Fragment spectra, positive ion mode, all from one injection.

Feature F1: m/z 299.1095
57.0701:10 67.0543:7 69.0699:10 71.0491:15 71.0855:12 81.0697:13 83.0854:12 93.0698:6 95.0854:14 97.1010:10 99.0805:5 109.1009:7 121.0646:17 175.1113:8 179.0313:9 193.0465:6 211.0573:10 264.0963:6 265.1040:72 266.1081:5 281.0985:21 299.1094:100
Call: Tentative composition C12H20NaO7+. Retention 0.9 min.
Assigned peaks: 57.0701: C4H9+ | 67.0543: C5H7+ | 69.0699: C5H9+ | 71.0491: C4H7O+ | 71.0855: C5H11+ | 81.0697: C6H9+ | 83.0854: C6H11+ | 93.0698: C7H9+ | 95.0854: C7H11+ | 97.1010: C7H13+ | 99.0805: C6H11O+ | 109.1009: C8H13+ | 121.0646: C8H9O+ | 179.0313: C7H8NaO4+ | 193.0465: C8H10NaO4+ | 211.0573: C8H12NaO5+ (C4H8O2 lost) | 281.0985: C12H18NaO6+ (H2O lost) | 299.1094: C12H20NaO7+ (precursor)

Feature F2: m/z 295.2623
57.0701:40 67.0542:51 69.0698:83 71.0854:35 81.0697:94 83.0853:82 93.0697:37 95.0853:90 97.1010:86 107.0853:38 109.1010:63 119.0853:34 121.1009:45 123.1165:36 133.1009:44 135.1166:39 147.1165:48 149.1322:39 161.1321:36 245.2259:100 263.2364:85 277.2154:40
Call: Ion C19H35O2+, likely [M+H]+ of C19H34O2; structure open. Retention 0.1 min.
Assigned peaks: 57.0701: C4H9+ | 67.0542: C5H7+ | 69.0698: C5H9+ | 71.0854: C5H11+ | 81.0697: C6H9+ | 83.0853: C6H11+ | 93.0697: C7H9+ | 95.0853: C7H11+ | 97.1010: C7H13+ | 107.0853: C8H11+ | 109.1010: C8H13+ | 119.0853: C9H11+ | 123.1165: C9H15+ | 133.1009: C10H13+ | 135.1166: C10H15+ | 147.1165: C11H15+ | 149.1322: C11H17+ | 161.1321: C12H17+ | 245.2259: C18H29+ (CH6O2 lost) | 263.2364: C18H31O+ (CH4O lost)

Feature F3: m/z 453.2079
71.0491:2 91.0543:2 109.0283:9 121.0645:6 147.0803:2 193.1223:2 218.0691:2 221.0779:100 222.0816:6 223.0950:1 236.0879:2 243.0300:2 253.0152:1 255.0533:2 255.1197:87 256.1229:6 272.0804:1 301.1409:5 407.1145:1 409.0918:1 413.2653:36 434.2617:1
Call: Tentative composition C21H34NaO9+. Retention 0.7 min.
Assigned peaks: 109.0283: C6H5O2+ | 121.0645: C8H9O+ | 221.0779: C10H14NaO4+ | 255.1197: C11H20NaO5+ | 301.1409: C16H22NaO4+

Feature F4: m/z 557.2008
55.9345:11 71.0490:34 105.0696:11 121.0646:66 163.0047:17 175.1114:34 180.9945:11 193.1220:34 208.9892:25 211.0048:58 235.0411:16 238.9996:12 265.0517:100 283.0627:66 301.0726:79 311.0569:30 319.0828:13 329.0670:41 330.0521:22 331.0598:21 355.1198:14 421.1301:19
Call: Fragments with one fitting formula: 121.0646 C8H9O+, 105.0696 C8H9+, 71.0490 C4H7O+. Retention 0.8 min.

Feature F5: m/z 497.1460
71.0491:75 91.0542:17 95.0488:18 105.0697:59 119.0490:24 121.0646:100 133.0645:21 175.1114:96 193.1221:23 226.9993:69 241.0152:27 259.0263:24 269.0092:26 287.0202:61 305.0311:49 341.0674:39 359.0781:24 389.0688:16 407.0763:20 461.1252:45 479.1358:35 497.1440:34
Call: Mass differences fit H2O to 479.1358, 2 H2O to 461.1252. Fragments with one fitting formula: 121.0646 C8H9O+, 105.0697 C8H9+, 95.0488 C6H7O+, 91.0542 C7H7+, 71.0491 C4H7O+. Retention 0.9 min.

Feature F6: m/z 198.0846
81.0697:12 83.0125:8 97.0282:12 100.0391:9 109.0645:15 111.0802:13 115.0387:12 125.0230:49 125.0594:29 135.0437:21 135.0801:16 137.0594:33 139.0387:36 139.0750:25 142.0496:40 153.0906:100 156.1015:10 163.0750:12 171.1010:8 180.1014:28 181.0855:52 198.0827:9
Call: Tentative composition C10H13O4+. What was isolated is the M+1 isotope of that ion. Retention 0.6 min.

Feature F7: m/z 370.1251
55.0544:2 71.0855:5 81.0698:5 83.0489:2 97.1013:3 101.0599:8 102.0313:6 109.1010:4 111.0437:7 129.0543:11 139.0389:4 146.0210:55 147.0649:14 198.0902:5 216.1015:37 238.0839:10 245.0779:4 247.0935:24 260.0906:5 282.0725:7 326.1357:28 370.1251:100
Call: Tentative composition C18H21NNaO6+. This ion alone may not settle the call. Retention 0.5 min.
Assigned peaks: 71.0855: C5H11+ | 81.0698: C6H9+ | 83.0489: C5H7O+ | 97.1013: C7H13+ | 101.0599: C5H9O2+ | 102.0313: C5H5NNa+ | 109.1010: C8H13+ | 111.0437: C6H7O2+ | 129.0543: C6H9O3+ | 139.0389: C7H7O3+ | 146.0210: C6H5NNaO2+ | 147.0649: C6H11O4+ | 198.0902: C13H12NO+ | 216.1015: C13H14NO2+ | 238.0839: C13H13NNaO2+ | 245.0779: C12H14NaO4+ | 247.0935: C12H16NaO4+ | 260.0906: C14H14NO4+ | 282.0725: C14H13NNaO4+ (C4H8O2 lost) | 326.1357: C17H21NNaO4+ (CO2 lost) | 370.1251: C18H21NNaO6+ (precursor)

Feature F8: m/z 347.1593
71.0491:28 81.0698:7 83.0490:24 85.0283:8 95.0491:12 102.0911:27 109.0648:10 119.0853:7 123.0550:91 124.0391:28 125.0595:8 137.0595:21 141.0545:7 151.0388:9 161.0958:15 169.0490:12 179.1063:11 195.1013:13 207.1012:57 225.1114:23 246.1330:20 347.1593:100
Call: Formula candidates: C18H23N2O5+ (score 0.77, explains 100%). If right, neutral C18H22N2O5, [M+H]+. Under C18H23N2O5+: fragment formulas: 225.1114 C12H17O4+, 207.1012 C12H15O3+, 195.1013 C11H15O3+, 179.1063 C11H15O2+, 169.0490 C8H9O4+, 161.0958 C11H13O+, 151.0388 C8H7O3+, 141.0545 C7H9O3+, 137.0595 C8H9O2+, 125.0595 C7H9O2+, 124.0391 C6H6NO2+, 123.0550 C6H7N2O+, 119.0853 C9H11+, 109.0648 C7H9O+, 102.0911 C5H12NO+, 95.0491 C6H7O+, 85.0283 C4H5O2+, 83.0490 C5H7O+, 81.0698 C6H9+, 71.0491 C4H7O+. Retention 0.6 min.

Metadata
Source: Alternaria
Acquired on: Q Exactive
Time: 3 weeks
Extract: ethyl acetate
Material: fungal culture extract
Method: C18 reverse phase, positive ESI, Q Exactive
Title: Chemical and Genetic Fungal Diversity
